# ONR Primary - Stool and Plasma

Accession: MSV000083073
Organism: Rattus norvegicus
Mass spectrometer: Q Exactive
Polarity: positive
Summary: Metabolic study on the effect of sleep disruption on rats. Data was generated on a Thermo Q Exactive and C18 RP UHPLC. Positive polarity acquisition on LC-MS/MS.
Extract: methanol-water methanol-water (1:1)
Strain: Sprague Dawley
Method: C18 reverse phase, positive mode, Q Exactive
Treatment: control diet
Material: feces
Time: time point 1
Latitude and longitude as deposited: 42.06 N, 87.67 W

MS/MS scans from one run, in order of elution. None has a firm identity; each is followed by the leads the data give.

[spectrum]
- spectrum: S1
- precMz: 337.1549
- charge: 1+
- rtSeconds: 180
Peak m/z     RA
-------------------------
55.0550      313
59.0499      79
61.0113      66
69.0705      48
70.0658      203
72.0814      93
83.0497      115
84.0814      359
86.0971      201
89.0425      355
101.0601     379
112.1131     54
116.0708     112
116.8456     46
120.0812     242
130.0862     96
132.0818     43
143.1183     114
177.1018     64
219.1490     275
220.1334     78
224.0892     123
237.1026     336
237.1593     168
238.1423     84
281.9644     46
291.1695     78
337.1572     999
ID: By mass alone: 143.1183 C7H15N2O+, 120.0812 C8H10N+, 116.0708 C5H10NO2+, 101.0601 C5H9O2+, 86.0971 C5H12N+, 84.0814 C5H10N+, 83.0497 C5H7O+, 72.0814 C4H10N+, 70.0658 C4H8N+, 69.0705 C5H9+, 59.0499 C3H7O+, 55.0550 C4H7+. Often a marker: 120.0812 (phenylalanine immonium), 86.0971 (leucine or isoleucine immonium), 84.0814 (lysine or pipecolate immonium); isomers are possible. No confident formula. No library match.

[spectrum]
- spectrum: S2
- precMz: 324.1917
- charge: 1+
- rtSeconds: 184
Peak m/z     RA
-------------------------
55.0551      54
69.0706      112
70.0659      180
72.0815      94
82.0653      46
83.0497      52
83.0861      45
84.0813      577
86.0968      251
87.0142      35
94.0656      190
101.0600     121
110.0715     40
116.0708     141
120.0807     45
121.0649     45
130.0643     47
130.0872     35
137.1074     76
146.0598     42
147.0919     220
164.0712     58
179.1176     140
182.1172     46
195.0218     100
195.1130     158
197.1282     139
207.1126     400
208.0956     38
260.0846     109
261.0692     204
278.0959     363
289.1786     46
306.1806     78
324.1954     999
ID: By mass alone: 147.0919 C9H11N2+, 137.1074 C8H13N2+, 121.0649 C8H9O+, 120.0807 C8H10N+, 116.0708 C5H10NO2+, 110.0715 C5H8N3+, 101.0600 C5H9O2+, 94.0656 C6H8N+, 86.0968 C5H12N+, 84.0813 C5H10N+, 83.0861 C6H11+, 83.0497 C5H7O+, 82.0653 C5H8N+, 72.0815 C4H10N+, 70.0659 C4H8N+, 69.0706 C5H9+. Often a marker: 86.0968 (leucine or isoleucine immonium), 84.0813 (lysine or pipecolate immonium), 70.0659 (proline immonium); isomers are possible. No confident formula. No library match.

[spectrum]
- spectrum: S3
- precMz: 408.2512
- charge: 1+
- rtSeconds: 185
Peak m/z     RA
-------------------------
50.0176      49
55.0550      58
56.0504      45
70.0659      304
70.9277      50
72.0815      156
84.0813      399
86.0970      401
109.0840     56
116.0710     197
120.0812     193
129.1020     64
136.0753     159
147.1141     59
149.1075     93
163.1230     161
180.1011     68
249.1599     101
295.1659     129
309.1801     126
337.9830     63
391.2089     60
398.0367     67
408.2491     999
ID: By mass alone: 163.1230 C10H15N2+, 149.1075 C9H13N2+, 120.0812 C8H10N+, 116.0710 C5H10NO2+, 86.0970 C5H12N+, 84.0813 C5H10N+, 72.0815 C4H10N+, 70.0659 C4H8N+. Often a marker: 120.0812 (phenylalanine immonium), 86.0970 (leucine or isoleucine immonium), 84.0813 (lysine or pipecolate immonium); isomers are possible. No confident formula. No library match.

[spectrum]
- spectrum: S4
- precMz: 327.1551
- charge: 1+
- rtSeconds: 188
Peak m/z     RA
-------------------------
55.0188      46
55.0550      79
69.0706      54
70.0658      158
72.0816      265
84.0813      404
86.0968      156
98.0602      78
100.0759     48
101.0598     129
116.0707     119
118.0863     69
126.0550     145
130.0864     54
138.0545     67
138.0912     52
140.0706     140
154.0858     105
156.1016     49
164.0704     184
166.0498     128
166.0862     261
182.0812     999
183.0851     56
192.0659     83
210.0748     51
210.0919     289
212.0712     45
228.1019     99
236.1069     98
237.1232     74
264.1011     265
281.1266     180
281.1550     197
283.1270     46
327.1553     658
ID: Best ion formula, uncertain: C15H23N2O6+. (p = 0.69).
Peak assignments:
  327.1553: precursor
  281.1266: C14H19NO5+•
  237.1232: C12H17N2O3+ (loss of C3H6O3)
  228.1019: C14H14NO2+ (loss of CH9NO4)
  212.0712: C13H10NO2+ (loss of C2H13NO4)
  210.0919: C14H12NO+ (loss of CH11NO5)
  192.0659: C10H10NO3+ (loss of C5H13NO3)
  182.0812: C9H12NO3+ (loss of C6H11NO3)
  166.0862: C9H12NO2+ (loss of C6H11NO4)
  166.0498: C8H8NO3+ (loss of C7H15NO3)
  164.0704: C9H10NO2+ (loss of C6H13NO4)
  156.1016: C8H14NO2+ (loss of C7H9NO4)
  154.0858: C8H12NO2+ (loss of C7H11NO4)
  140.0706: C7H10NO2+ (loss of C8H13NO4)
  138.0912: C8H12NO+ (loss of C7H11NO5)
  138.0545: C7H8NO2+ (loss of C8H15NO4)
  130.0864: C6H12NO2+ (loss of C9H11NO4)
  126.0550: C6H8NO2+
  118.0863: C5H12NO2+
  116.0707: C5H10NO2+
  101.0598: C5H9O2+
  100.0759: C5H10NO+
  98.0602: C5H8NO+
  86.0968: C5H12N+
  84.0813: C5H10N+
  72.0816: C4H10N+
  70.0658: C4H8N+
  69.0706: C5H9+
  55.0550: C4H7+
  55.0188: C3H3O+

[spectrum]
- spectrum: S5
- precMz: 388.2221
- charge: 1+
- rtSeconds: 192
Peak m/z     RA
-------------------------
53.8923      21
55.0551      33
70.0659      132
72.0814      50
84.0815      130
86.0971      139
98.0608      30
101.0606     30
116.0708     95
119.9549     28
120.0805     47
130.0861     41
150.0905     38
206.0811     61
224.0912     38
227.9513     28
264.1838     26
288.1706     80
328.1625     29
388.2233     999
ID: By mass alone: 120.0805 C8H10N+, 116.0708 C5H10NO2+, 101.0606 C5H9O2+, 98.0608 C5H8NO+, 86.0971 C5H12N+, 84.0815 C5H10N+, 72.0814 C4H10N+, 70.0659 C4H8N+. Often a marker: 120.0805 (phenylalanine immonium), 86.0971 (leucine or isoleucine immonium), 84.0815 (lysine or pipecolate immonium); isomers are possible. Candidate ion formulas, none certain: C21H30N3O4+ (score 0.27, explains 76%). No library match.

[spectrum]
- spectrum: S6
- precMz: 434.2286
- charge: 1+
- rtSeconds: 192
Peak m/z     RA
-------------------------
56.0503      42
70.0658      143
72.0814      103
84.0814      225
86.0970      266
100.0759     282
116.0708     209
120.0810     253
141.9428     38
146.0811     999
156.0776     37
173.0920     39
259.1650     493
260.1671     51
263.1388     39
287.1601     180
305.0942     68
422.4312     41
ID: Best ion formula, uncertain: C22H32N3O6+. This ion alone may not settle the call. (p = 0.57).
Peak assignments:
  287.1601: C13H23N2O5+ (loss of C9H9NO)
  259.1650: C12H23N2O4+ (loss of C10H9NO2)
  146.0811: C6H12NO3+
  120.0810: C8H10N+
  116.0708: C5H10NO2+
  100.0759: C5H10NO+
  86.0970: C5H12N+
  84.0814: C5H10N+
  72.0814: C4H10N+
  70.0658: C4H8N+
  56.0503: C3H6N+

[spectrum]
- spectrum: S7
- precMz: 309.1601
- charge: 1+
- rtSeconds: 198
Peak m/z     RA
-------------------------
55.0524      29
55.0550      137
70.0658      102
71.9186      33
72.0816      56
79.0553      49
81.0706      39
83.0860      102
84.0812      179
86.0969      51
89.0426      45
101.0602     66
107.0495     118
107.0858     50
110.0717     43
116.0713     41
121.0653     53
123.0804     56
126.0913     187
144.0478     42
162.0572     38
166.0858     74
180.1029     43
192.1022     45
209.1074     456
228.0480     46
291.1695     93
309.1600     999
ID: By mass alone: 123.0804 C8H11O+, 121.0653 C8H9O+, 116.0713 C5H10NO2+, 110.0717 C5H8N3+, 107.0858 C8H11+, 107.0495 C7H7O+, 101.0602 C5H9O2+, 86.0969 C5H12N+, 84.0812 C5H10N+, 83.0860 C6H11+, 81.0706 C6H9+, 72.0816 C4H10N+, 70.0658 C4H8N+, 55.0550 C4H7+. Often a marker: 84.0812 (lysine or pipecolate immonium), 70.0658 (proline immonium); isomers are possible. Candidate ion formulas, none certain: C19H21N2O2+ (score 0.31, explains 80%). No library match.

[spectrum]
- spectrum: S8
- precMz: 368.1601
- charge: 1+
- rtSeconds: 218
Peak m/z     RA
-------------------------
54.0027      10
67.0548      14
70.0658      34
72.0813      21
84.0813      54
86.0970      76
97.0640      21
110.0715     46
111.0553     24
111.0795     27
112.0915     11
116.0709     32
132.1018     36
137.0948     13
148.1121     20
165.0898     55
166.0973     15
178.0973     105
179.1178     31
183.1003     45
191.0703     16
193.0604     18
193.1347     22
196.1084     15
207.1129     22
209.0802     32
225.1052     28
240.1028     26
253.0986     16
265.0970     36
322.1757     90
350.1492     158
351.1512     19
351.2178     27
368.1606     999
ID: Likely formula C20H21N3O4 ([M+H]+, ion C20H22N3O4+). (p = 0.85).
Ranked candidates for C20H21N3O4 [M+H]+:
  Fradafiban, N=C(N)c1ccc(-c2ccc(OCC3CC(CC(=O)O)C(=O)N3)cc2)cc1: 28%
  not listed: 72%
Peak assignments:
  368.1606: precursor
  350.1492: C20H20N3O3+ (loss of H2O)
  265.0970: C16H13N2O2+ (loss of C4H9NO2)
  253.0986: C15H13N2O2+ (loss of C5H9NO2)
  240.1028: C15H14NO2+ (loss of C5H8N2O2)
  209.0802: C9H11N3O3+•
  207.1129: C11H15N2O2+ (loss of C9H7NO2)
  196.1084: C9H14N3O2+ (loss of C11H8O2)
  193.1347: C11H17N2O+ (loss of C9H5NO3)
  193.0604: C9H9N2O3+ (loss of C11H13NO)
  191.0703: C11H11O3+ (loss of C9H11N3O)
  183.1003: C8H13N3O2+•
  179.1178: C10H15N2O+ (loss of C10H7NO3)
  178.0973: C9H12N3O+ (loss of C11H10O3)
  166.0973: C8H12N3O+
  165.0898: C8H11N3O+•
  148.1121: C10H14N+
  132.1018: C6H14NO2+
  116.0709: C5H10NO2+
  111.0553: C5H7N2O+
  110.0715: C5H8N3+
  86.0970: C5H12N+
  84.0813: C5H10N+
  72.0813: C4H10N+
  70.0658: C4H8N+
  67.0548: C5H7+

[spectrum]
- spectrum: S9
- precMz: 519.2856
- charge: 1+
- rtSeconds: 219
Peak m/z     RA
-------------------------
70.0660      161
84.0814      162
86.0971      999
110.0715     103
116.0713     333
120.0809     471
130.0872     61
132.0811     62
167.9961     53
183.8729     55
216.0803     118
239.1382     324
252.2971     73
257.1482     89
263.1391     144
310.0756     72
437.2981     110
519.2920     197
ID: By mass alone: 132.0811 C9H10N+, 130.0872 C6H12NO2+, 120.0809 C8H10N+, 116.0713 C5H10NO2+, 110.0715 C5H8N3+, 86.0971 C5H12N+, 84.0814 C5H10N+. Often a marker: 120.0809 (phenylalanine immonium), 86.0971 (leucine or isoleucine immonium), 84.0814 (lysine or pipecolate immonium); isomers are possible. No confident formula. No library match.

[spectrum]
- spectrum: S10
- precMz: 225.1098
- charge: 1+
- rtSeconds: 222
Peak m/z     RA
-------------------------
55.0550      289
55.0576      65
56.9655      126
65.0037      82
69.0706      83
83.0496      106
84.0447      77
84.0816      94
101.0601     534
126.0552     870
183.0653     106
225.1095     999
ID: By mass alone: 101.0601 C5H9O2+, 83.0496 C5H7O+, 69.0706 C5H9+. No confident formula. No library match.

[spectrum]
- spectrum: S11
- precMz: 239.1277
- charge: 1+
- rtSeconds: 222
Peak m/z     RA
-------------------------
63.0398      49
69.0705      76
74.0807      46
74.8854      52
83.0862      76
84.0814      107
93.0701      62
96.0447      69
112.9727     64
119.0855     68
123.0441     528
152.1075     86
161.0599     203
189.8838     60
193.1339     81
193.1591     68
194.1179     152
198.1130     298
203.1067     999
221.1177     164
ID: Precursor loses H2O to 221.1177, 2 H2O to 203.1067. By mass alone: 123.0441 C7H7O2+, 119.0855 C9H11+, 93.0701 C7H9+, 84.0814 C5H10N+, 83.0862 C6H11+, 69.0705 C5H9+. No confident formula. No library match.

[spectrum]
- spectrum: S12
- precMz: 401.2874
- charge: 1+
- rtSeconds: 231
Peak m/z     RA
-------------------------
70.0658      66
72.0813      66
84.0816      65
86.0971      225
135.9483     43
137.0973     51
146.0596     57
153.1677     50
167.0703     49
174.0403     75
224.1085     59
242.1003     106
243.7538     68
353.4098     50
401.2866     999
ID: By mass alone: 86.0971 C5H12N+, 84.0816 C5H10N+, 72.0813 C4H10N+, 70.0658 C4H8N+. Often a marker: 86.0971 (leucine or isoleucine immonium), 84.0816 (lysine or pipecolate immonium), 70.0658 (proline immonium); isomers are possible. No confident formula. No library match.

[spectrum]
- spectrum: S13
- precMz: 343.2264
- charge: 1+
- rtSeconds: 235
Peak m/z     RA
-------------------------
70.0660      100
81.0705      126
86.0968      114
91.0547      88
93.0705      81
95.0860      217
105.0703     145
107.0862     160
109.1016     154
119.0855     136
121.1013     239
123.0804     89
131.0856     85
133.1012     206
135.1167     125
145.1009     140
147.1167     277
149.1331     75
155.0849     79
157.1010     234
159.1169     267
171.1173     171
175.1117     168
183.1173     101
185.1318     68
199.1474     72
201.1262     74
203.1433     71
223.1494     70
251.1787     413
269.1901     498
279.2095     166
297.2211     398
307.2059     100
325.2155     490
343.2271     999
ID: Precursor loses 2 H2O to 307.2059, CH2O2 to 297.2211. By mass alone: 171.1173 C13H15+, 159.1169 C12H15+, 157.1010 C12H13+, 149.1331 C11H17+, 147.1167 C11H15+, 145.1009 C11H13+, 135.1167 C10H15+, 133.1012 C10H13+, 131.0856 C10H11+, 123.0804 C8H11O+, 121.1013 C9H13+, 119.0855 C9H11+, 109.1016 C8H13+, 107.0862 C8H11+, 105.0703 C8H9+, 95.0860 C7H11+, 93.0705 C7H9+, 91.0547 C7H7+, 86.0968 C5H12N+, 81.0705 C6H9+. Often a marker: 91.0547 (benzyl or tropylium), 86.0968 (leucine or isoleucine immonium); isomers are possible. No confident formula. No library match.

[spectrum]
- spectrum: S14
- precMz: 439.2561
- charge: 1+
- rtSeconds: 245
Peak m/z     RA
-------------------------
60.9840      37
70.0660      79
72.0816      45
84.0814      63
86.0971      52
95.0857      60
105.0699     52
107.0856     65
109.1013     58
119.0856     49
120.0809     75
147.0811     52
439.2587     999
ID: Best ion formula, uncertain: C24H36N2NaO4+. This ion alone may not settle the call. (p = 0.56).
Peak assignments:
  439.2587: precursor
  147.0811: C10H11O+
  120.0809: C8H10N+
  119.0856: C9H11+
  109.1013: C8H13+
  107.0856: C8H11+
  105.0699: C8H9+
  95.0857: C7H11+
  86.0971: C5H12N+
  84.0814: C5H10N+
  72.0816: C4H10N+
  70.0660: C4H8N+

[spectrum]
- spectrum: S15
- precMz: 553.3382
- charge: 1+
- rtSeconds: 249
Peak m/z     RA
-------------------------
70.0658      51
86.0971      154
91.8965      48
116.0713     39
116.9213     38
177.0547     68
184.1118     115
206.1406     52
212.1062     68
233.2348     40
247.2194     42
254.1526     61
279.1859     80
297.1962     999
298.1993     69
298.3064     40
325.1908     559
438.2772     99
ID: By mass alone: 86.0971 C5H12N+, 70.0658 C4H8N+. Often a marker: 86.0971 (leucine or isoleucine immonium); isomers are possible. No confident formula. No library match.

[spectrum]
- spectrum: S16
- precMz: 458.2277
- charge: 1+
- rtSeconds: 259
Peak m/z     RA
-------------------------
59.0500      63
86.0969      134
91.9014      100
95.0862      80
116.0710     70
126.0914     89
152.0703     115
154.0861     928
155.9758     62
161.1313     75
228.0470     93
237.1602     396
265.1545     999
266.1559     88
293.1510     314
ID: By mass alone: 126.0914 C7H12NO+, 116.0710 C5H10NO2+, 95.0862 C7H11+, 86.0969 C5H12N+. No confident formula. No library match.
